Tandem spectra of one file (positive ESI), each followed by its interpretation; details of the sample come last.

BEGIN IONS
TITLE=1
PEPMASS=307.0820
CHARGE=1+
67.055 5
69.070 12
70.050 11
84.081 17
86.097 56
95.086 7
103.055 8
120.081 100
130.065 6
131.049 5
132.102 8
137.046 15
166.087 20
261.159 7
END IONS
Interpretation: Ion formula probably C16H11N4O3+. This spectrum alone may not be enough to confirm it. Retention time: 3.7 min.

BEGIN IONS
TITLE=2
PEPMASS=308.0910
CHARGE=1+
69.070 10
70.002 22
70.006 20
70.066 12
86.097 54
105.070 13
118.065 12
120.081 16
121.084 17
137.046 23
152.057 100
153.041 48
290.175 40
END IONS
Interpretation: Fragments with one fitting formula: 120.081 C8H10N+, 118.065 C8H8N+, 105.070 C8H9+, 86.097 C5H12N+, 70.066 C4H8N+, 69.070 C5H9+. Tentative formulas, best first: C10H18N3O6S+ (83% of fragment height). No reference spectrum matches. Retention time: 3.7 min.

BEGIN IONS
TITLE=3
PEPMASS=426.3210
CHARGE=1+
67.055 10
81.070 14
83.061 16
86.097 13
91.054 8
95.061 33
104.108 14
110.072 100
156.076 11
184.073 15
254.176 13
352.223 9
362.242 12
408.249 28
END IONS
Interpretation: Fragments with one fitting formula: 104.108 C5H14NO+, 95.061 C5H7N2+, 86.097 C5H12N+, 83.061 C4H7N2+, 81.070 C6H9+, 67.055 C5H7+. No formula scored well. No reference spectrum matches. Retention time: 3.7 min.

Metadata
Organism or sample type: Papio
Acquired on: Q Exactive
Study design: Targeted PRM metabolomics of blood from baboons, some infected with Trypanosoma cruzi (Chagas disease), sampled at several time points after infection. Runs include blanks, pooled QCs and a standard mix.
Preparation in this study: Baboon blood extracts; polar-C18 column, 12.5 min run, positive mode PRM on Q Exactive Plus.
Material: blood
Method: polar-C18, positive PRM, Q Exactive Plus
Study: Massive UTEP BB Pos PRM 04192019
MassIVE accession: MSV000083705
